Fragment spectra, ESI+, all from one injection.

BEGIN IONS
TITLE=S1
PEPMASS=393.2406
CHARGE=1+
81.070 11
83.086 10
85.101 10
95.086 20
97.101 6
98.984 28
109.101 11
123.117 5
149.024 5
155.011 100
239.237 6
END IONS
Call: Ion formula C19H38O6P+; adduct and structure open. Class: Glycerophospholipids. (p = 0.99). RT 320 s.
Assigned peaks: 81.070 C6H9+; 83.086 C6H11+; 85.101 C6H13+; 95.086 C7H11+; 97.101 C7H13+; 98.984 H4O4P+; 109.101 C8H13+; 123.117 C9H15+; 149.024 C8H5O3+; 155.011 C3H8O5P+; 239.237 C16H31O+ (loss of C3H7O5P)

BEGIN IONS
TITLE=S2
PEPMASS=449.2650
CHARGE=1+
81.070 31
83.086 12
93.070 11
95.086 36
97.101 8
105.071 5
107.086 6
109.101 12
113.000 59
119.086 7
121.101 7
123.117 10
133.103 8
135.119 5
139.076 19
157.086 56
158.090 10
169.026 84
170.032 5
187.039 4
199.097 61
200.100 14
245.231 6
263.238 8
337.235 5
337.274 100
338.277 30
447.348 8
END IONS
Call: Tentatively CCCCCC=CCC=CCCCCCCCC(=O)OCC(O)COP(=O)(O)OC or a related isomer (C22H41O7P, [M+H]+). This scan alone may not settle the call. (p = 0.51). RT 320 s.
Assigned peaks: 81.070 C6H9+; 83.086 C6H11+; 93.070 C7H9+; 95.086 C7H11+; 97.101 C7H13+; 107.086 C8H11+; 109.101 C8H13+; 113.000 CH6O4P+; 119.086 C9H11+; 121.101 C9H13+; 123.117 C9H15+; 139.076 C8H11O2+; 157.086 C8H13O3+; 169.026 C4H10O5P+; 187.039 C11H7O3+; 199.097 C10H15O4+; 263.238 C18H31O+ (loss of C4H11O6P); 337.274 C21H37O3+ (loss of CH5O4P)
Possible structures for C22H41O7P [M+H]+ (probability): 34% CCCCCC=CCC=CCCCCCCCC(=O)OCC(O)COP(=O)(O)OC; 3% CCCCCC=CCC=CCCCCCCCC(=O)OC(CO)COP(=O)(O)OC (in silico); 63% none of these

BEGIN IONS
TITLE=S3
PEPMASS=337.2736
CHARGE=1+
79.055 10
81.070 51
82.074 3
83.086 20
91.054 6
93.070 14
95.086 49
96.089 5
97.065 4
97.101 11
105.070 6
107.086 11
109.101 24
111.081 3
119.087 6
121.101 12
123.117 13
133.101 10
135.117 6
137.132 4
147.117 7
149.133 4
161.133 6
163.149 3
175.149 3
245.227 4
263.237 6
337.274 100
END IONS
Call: Tentatively the lipid MG 18:2 (C21H38O4, [M+H-H2O]+). (p = 0.58). RT 315 s.
Assigned peaks: 79.055 C6H7+; 81.070 C6H9+; 83.086 C6H11+; 91.054 C7H7+; 93.070 C7H9+; 95.086 C7H11+; 97.065 C6H9O+; 97.101 C7H13+; 105.070 C8H9+; 107.086 C8H11+; 109.101 C8H13+; 111.081 C7H11O+; 121.101 C9H13+; 123.117 C9H15+; 133.101 C10H13+; 135.117 C10H15+; 137.132 C10H17+; 147.117 C11H15+ (loss of C10H22O3); 149.133 C11H17+ (loss of C10H20O3); 161.133 C12H17+ (loss of C9H20O3); 163.149 C12H19+ (loss of C9H18O3); 175.149 C13H19+ (loss of C8H18O3); 245.227 C18H29+ (loss of C3H8O3); 263.237 C18H31O+ (loss of C3H6O2); 337.274 precursor

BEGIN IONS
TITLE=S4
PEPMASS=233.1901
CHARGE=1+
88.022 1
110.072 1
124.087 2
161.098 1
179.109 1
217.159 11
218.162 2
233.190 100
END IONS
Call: Tentative composition C16H25O+. (p = 0.52). RT 324 s.
Assigned peaks: 217.159 C15H21O+ (loss of CH4); 233.190 precursor
Possible structures for C16H24O [M+H]+ (probability): 16% 1-(3,5-ditert-butylphenyl)ethanone, CC(=O)c1cc(C(C)(C)C)cc(C(C)(C)C)c1; 84% none of these

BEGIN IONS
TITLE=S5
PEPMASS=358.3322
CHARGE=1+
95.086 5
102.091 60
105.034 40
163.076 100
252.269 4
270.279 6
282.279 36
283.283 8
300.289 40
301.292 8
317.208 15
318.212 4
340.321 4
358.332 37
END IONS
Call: Ion C21H44NO3+, likely [M+H]+ of C21H43NO3; structure open. RT 317 s.

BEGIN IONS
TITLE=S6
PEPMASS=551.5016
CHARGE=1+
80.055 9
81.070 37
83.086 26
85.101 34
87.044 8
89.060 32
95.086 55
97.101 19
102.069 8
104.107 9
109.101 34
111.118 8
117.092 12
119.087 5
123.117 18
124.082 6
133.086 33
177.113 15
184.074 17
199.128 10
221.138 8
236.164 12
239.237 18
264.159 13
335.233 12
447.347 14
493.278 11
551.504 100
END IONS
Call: Small ions: 123.117 C9H15+, 111.118 C8H15+, 109.101 C8H13+, 104.107 C5H14NO+, 97.101 C7H13+, 95.086 C7H11+, 89.060 C4H9O2+, 87.044 C4H7O2+, 85.101 C6H13+, 83.086 C6H11+, 81.070 C6H9+. Commonly read as 104.107 (choline), 89.060 (polyethylene glycol unit), though other structures fit. RT 328 s.

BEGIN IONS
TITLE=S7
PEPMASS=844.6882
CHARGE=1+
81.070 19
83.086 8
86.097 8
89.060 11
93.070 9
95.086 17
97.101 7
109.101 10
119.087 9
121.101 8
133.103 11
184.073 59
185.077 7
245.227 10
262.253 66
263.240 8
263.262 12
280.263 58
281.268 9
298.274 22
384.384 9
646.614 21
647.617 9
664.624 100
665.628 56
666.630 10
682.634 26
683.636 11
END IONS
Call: Precursor loses C6H10O5 to 682.634, C6H12O6 to 664.624. Small ions: 121.101 C9H13+, 109.101 C8H13+, 97.101 C7H13+, 95.086 C7H11+, 93.070 C7H9+, 89.060 C4H9O2+, 86.097 C5H12N+, 83.086 C6H11+, 81.070 C6H9+. RT 328 s.

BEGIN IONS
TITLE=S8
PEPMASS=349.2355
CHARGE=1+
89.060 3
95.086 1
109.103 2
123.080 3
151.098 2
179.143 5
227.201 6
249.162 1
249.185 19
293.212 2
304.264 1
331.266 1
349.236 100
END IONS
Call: Tentative composition C16H33N2O6+. The call may need more than this one scan. (p = 0.68). RT 324 s.
Assigned peaks: 89.060 C4H9O2+; 95.086 C7H11+; 123.080 C8H11O+; 151.098 C9H13NO+•; 179.143 C12H19O+ (loss of C4H14N2O5); 227.201 C14H27O2+ (loss of C2H6N2O4); 349.236 precursor

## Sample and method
Organism or sample type: Zea mays
Acquired on: Q-Exactive
Preparation in this study: Plant tissue dissected and extracted with methanol; untargeted LC-MS/MS on a Q-Exactive.
Study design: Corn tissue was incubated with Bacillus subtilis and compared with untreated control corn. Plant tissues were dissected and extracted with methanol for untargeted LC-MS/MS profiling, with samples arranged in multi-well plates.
Extract: methanol
Treatment: untreated control
Material: corn plant tissue
Project: Corn-Bacillus Interaction V
